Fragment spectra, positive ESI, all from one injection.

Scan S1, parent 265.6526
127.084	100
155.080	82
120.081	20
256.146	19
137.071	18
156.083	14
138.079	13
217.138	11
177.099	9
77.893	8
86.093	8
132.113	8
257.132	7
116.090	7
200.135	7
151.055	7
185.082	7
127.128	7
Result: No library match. Formula: undetermined. RT 264 s.

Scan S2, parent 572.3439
473.276	100	C25H37N4O5+ loss of C5H9NO
376.223	32	C20H30N3O4+
474.279	31
169.134	28	C9H17N2O+
197.129	24	C10H17N2O2+
217.133	24	C13H17N2O+
245.128	20	C14H17N2O2+
279.170	17	C15H23N2O3+
572.343	11	C30H46N5O6+ precursor
360.191	10	C19H26N3O4+
377.226	8
120.080	8	C8H10N+
195.113	7	C10H15N2O2+
342.182	7	C19H24N3O3+
126.055	7	C6H8NO2+
218.137	4
294.182	4
475.282	4
Result: Tentatively CC(C)CC(NC(=O)C(Cc1ccccc1)NC(=O)C1CCCN1C(=O)C1CCCN1C(=O)C(N)C(C)C)C(=O)O or a related isomer (C30H45N5O6, [M+H]+). Class: Polypeptides. RT 277 s.
Structure candidates for C30H45N5O6 [M+H]+, most likely first: CC(C)CC(NC(=O)C(Cc1ccccc1)NC(=O)C1CCCN1C(=O)C1CCCN1C(=O)C(N)C(C)C)C(=O)O 0.55; CCC(C)C(NC(=O)C(Cc1ccccc1)NC(=O)C1CCCN1C(=O)C1CCCN1C(=O)C(N)C(C)C)C(=O)O (in silico) 0.05; not listed 0.40

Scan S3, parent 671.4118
473.275	100
474.278	28
376.222	18	C20H30N3O4+
245.129	10	C14H17N2O2+
279.170	8	C15H23N2O3+
217.133	7	C13H17N2O+
360.190	6
475.280	4
199.143	4
342.182	4
120.081	3
377.226	3
195.113	3
Result: Tentatively CC(C)CC(NC(=O)C(Cc1ccccc1)NC(=O)C1CCCN1C(=O)C1CCCN1C(=O)C(NC(=O)C(N)C(C)C)C(C)C)C(=O)O or a related isomer (C35H54N6O7, [M+H]+). Class: Polypeptides. RT 292 s.
Structure candidates for C35H54N6O7 [M+H]+, most likely first: CC(C)CC(NC(=O)C(Cc1ccccc1)NC(=O)C1CCCN1C(=O)C1CCCN1C(=O)C(NC(=O)C(N)C(C)C)C(C)C)C(=O)O 0.58; CCC(C)C(NC(=O)C(Cc1ccccc1)NC(=O)C1CCCN1C(=O)C1CCCN1C(=O)C(NC(=O)C(N)C(C)C)C(C)C)C(=O)O (in silico) 0.05; not listed 0.37

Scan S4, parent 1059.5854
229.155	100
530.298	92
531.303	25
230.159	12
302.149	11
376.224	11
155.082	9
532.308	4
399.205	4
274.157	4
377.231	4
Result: Ion formula C54H79N10O12+; adduct and structure open. RT 263 s.

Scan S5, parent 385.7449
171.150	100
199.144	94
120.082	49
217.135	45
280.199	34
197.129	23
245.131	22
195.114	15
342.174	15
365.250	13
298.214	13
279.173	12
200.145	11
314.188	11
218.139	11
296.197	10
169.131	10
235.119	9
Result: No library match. Formula: undetermined. By mass alone: 171.150 C9H19N2O+, 120.082 C8H10N+. Commonly read as 120.082 (phenylalanine immonium), though other structures fit. RT 315 s.

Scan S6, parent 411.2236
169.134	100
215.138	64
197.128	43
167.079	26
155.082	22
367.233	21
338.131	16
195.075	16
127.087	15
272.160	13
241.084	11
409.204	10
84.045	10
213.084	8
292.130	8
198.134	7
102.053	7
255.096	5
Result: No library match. Formula: undetermined. Mass differences fit CO2 to 367.233. By mass alone: 84.045 C4H6NO+. RT 266 s.

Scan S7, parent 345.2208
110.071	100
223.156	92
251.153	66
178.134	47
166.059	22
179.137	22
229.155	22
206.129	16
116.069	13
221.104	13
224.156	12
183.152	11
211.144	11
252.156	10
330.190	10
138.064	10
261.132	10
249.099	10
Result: Likely magnesium adduct ion: MgC13H34N2O5Na+. RT 265 s.

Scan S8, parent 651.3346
229.155	100	C11H21N2O3+
212.102	52	C9H14N3O3+
440.252	29
230.159	14
184.108	12	C8H14N3O2+
167.084	11
309.142	10
195.076	9	C9H11N2O3+
264.137	9	C18H18NO+
326.173	9
441.251	8
423.203	7	C22H31O8+
343.192	6
183.151	5
310.152	5
284.124	5	C12H18N3O5+
185.115	4
245.130	4
Result: C30H47N6O10+; most likely C30H46N6O10 as [M+H]+. No structure assigned. This scan alone may not settle the call. RT 289 s.

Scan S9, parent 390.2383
188.141	100	C13H18N+
231.147	35	C14H19N2O+
277.154	29	C15H21N2O3+
199.075	26	C13H11O2+
132.079	23	C9H10N+
171.042	20
120.079	12	C8H10N+
121.083	11
130.064	11	C9H8N+
245.162	10
124.119	8
280.085	7
183.997	7
97.993	7
342.741	7
136.994	6
118.063	6
135.102	6	C6H15O3+
Result: Tentative composition C21H32N3O4+. This scan alone may not settle the call. RT 322 s.

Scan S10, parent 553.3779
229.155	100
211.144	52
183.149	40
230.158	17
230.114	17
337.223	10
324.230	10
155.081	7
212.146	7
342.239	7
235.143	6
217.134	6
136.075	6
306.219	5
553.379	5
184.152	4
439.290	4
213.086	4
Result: C28H50N5O6+; most likely C28H49N5O6 as [M+H]+. No structure assigned. The selected precursor is its M+1 isotope peak. RT 286 s.

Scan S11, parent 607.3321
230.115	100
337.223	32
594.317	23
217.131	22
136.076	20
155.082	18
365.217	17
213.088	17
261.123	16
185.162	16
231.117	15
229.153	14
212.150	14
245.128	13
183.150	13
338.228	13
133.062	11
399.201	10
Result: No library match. Formula: undetermined. RT 299 s.

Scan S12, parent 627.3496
383.230	100
229.155	93	C11H21N2O3+
286.176	52	C13H24N3O4+
627.350	39	C32H47N6O7+ precursor
155.082	32	C7H11N2O2+
384.232	31
624.031	31
245.129	19	C14H17N2O2+
230.157	16
217.130	13	C8H17N4O3+
530.292	13	C27H40N5O6+ loss of C5H7NO
252.134	12	C12H18N3O3+
337.221	10
287.177	8
127.088	7	C6H11N2O+
183.149	7	C10H19N2O+
246.132	7
399.204	7	C21H27N4O4+
Result: Tentatively Isoleucine, L-prolyl-phenylalanyl-prolylglycyl-prolyl-, CCC(C)C(NC(=O)C1CCCN1C(=O)CNC(=O)C1CCCN1C(=O)C(Cc1ccccc1)NC(=O)C1CCCN1)C(=O)O or a related isomer (C32H46N6O7, [M+H]+). Class: Polypeptides. RT 270 s.
Structure candidates for C32H46N6O7 [M+H]+, most likely first: Isoleucine, L-prolyl-phenylalanyl-prolylglycyl-prolyl-, CCC(C)C(NC(=O)C1CCCN1C(=O)CNC(=O)C1CCCN1C(=O)C(Cc1ccccc1)NC(=O)C1CCCN1)C(=O)O 0.69; CC(C)CC(NC(=O)C1CCCN1C(=O)CNC(=O)C1CCCN1C(=O)C(Cc1ccccc1)NC(=O)C1CCCN1)C(=O)O (in silico) 0.03; not listed 0.28

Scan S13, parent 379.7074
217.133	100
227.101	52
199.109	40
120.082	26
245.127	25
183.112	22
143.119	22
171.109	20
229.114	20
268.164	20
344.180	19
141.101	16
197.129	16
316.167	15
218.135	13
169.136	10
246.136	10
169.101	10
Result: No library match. Formula: undetermined. RT 263 s.

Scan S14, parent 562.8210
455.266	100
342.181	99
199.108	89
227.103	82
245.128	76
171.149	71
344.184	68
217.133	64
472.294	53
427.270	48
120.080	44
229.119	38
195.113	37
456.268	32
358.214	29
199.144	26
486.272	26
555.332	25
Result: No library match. Formula: undetermined. By mass alone: 120.080 C8H10N+. Commonly read as 120.080 (phenylalanine immonium), though other structures fit. RT 300 s.

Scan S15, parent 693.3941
693.396	100	C35H54N6NaO7+ precursor
580.309	26
581.314	9
534.315	6
433.242	5
212.104	4
201.121	3	C7H18N2NaO3+
326.210	3
229.155	3
466.227	2
309.154	2
126.059	2
582.323	2
183.153	2
622.027	2
691.342	2
382.167	2
120.081	2	C8H10N+
Result: C35H54N6NaO7+; most likely C35H54N6O7 as [M+Na]+. No structure assigned. Class: Polypeptides. Another ion of the same compound would help confirm this. RT 295 s.

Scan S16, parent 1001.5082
1001.509	100	C50H69N10O12+ precursor
594.327	30
337.222	14
365.219	12
230.113	9
772.399	7
595.328	7
261.122	5
741.378	5
252.134	4	C12H18N3O3+
428.209	4
773.406	4
231.120	4
596.325	4
440.255	4
742.396	4
366.221	3
245.128	3	C14H17N2O2+
Result: Tentatively CCC(C)C(NC(=O)C1CCCN1C(=O)CNC(=O)C1CCCN1C(=O)C(Cc1ccccc1)NC(=O)C1CCCN1C(=O)C(N)Cc1ccc(O)cc1)C(=O)N1CCCC1C(=O)NC(CC(N)=O)C(=O)O or a related isomer (C50H68N10O12, [M+H]+). Class: Carboxylic acids and derivatives. RT 273 s.
Structure candidates for C50H68N10O12 [M+H]+, most likely first: CCC(C)C(NC(=O)C1CCCN1C(=O)CNC(=O)C1CCCN1C(=O)C(Cc1ccccc1)NC(=O)C1CCCN1C(=O)C(N)Cc1ccc(O)cc1)C(=O)N1CCCC1C(=O)NC(CC(N)=O)C(=O)O 0.38; not listed 0.62

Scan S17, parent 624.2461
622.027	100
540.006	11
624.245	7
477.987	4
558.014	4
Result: Ion formula C29H39N5NaO7S+; adduct and structure open. Another ion of the same compound would help confirm this. Some main peaks are unassigned, so the spectrum may be mixed. RT 287 s.

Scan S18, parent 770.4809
473.277	100
474.279	26
376.222	10
217.133	9	C13H17N2O+
475.282	9
622.039	8
245.126	7
573.346	7
230.109	5
169.131	5
110.076	4
279.166	4	C10H23N4O5+
130.087	4	C6H12NO2+
213.122	4
263.142	4
195.075	4
396.265	4
171.154	4
Result: C40H64N7O8+; most likely C40H63N7O8 as [M+H]+. No structure assigned. Class: Polypeptides. RT 320 s.
Structure candidates for C40H63N7O8 [M+H]+, most likely first: CC(C)CC(NC(=O)C(Cc1ccccc1)NC(=O)C1CCCN1C(=O)C1CCCN1C(=O)C(NC(=O)C(NC(=O)C(N)C(C)C)C(C)C)C(C)C)C(=O)O (in silico) 0.15; not listed 0.85

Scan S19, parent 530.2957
229.155	100	C11H21N2O3+
155.081	42	C7H11N2O2+
127.085	20
284.125	14
230.157	10
397.210	6
369.212	6	C17H29N4O5+
186.123	6	C8H16N3O2+
120.080	6	C8H10N+
217.132	5	C13H17N2O+
156.084	5
302.152	4
245.126	4
169.099	4
256.135	4
183.146	4
376.227	4
Result: Tentatively CCC(C)C(NC(=O)C1CCCN1C(=O)C(Cc1ccccc1)NC(=O)C1CCCN1C(=O)CN)C(=O)O or a related isomer (C27H39N5O6, [M+H]+). Class: Polypeptides. RT 273 s.
Structure candidates for C27H39N5O6 [M+H]+, most likely first: CCC(C)C(NC(=O)C1CCCN1C(=O)C(Cc1ccccc1)NC(=O)C1CCCN1C(=O)CN)C(=O)O 0.29; CC(C)CC(NC(=O)C1CCCN1C(=O)C(Cc1ccccc1)NC(=O)C1CCCN1C(=O)CN)C(=O)O 0.17; not listed 0.54

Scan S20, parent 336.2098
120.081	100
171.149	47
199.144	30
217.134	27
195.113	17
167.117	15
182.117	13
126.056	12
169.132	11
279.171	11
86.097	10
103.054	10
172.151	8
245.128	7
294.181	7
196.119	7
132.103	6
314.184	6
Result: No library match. Formula: undetermined. By mass alone: 132.103 C6H14NO2+, 126.056 C6H8NO2+, 120.081 C8H10N+, 103.054 C8H7+, 86.097 C5H12N+. Commonly read as 120.081 (phenylalanine immonium), though other structures fit. RT 292 s.

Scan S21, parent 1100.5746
1100.571	100	C55H78N11O13+ precursor
594.323	82
838.445	31
365.218	25
595.325	23
871.466	14
839.445	14
337.223	13
230.111	10
609.339	10
872.470	7
245.128	6	C14H17N2O2+
366.221	6
440.250	6
263.138	5
217.134	5	C13H17N2O+
360.189	5
596.323	4
Result: Ion formula C55H78N11O13+; adduct and structure open. Class: Carboxylic acids and derivatives. RT 283 s.

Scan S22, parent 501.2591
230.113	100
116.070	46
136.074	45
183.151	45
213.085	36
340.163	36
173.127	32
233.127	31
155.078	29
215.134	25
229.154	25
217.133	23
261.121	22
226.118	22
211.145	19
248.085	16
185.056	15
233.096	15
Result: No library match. Formula: undetermined. By mass alone: 116.070 C5H10NO2+. RT 273 s.

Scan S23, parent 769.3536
473.275	100
769.352	73	C39H50N6NaO9+ precursor
474.282	17
376.227	13
245.129	9
342.183	7
199.142	7	C8H20N2NaO2+
572.350	7
279.174	6	C20H23O+
475.275	5
622.025	5
360.194	5
296.194	4
395.268	4
626.298	4
510.260	3
229.157	3
226.117	3
Result: C39H50N6NaO9+; most likely C39H50N6O9 as [M+Na]+. No structure assigned. Class: Polypeptides. Another ion of the same compound would help confirm this. RT 318 s.

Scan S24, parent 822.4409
360.194	100
245.129	76	C14H17N2O2+
217.134	64	C13H17N2O+
300.193	60
523.254	44
822.446	38	C42H60N7O10+ precursor
201.124	37	C9H17N2O3+
229.156	23	C11H21N2O3+
261.121	21
361.197	20
215.141	19
707.382	18
524.259	17
263.150	17
326.210	15
155.082	13	C7H11N2O2+
560.308	13
301.196	12
Result: C42H60N7O10+; most likely C42H59N7O10 as [M+H]+. No structure assigned. RT 297 s.
Structure candidates for C42H59N7O10 [M+H]+, most likely first: CC(C)CC(NC(=O)C(N)CO)C(=O)NC(C(=O)NC(Cc1ccc(O)cc1)C(=O)N1CCCC1C(=O)NC(Cc1ccccc1)C(=O)N1CCCC1C(=O)O)C(C)C (in silico) 0.11; CCC(C)C(NC(=O)C(N)CO)C(=O)NC(C(=O)NC(Cc1ccc(O)cc1)C(=O)N1CCCC1C(=O)NC(Cc1ccccc1)C(=O)N1CCCC1C(=O)O)C(C)C (in silico) 0.04; not listed 0.85

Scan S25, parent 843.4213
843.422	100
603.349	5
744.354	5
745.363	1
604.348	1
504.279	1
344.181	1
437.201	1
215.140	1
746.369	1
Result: C38H60N8NaO12+; most likely C38H60N8O12 as [M+Na]+. No structure assigned. Another ion of the same compound would help confirm this. RT 266 s.

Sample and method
Organism: Staphylococcus aureus
Mass spectrometer: impact
Medium: RPMI + 10% LB
Time: 3.5 h
Strain: TCH1516
Method: positive polarity, MS2
Project: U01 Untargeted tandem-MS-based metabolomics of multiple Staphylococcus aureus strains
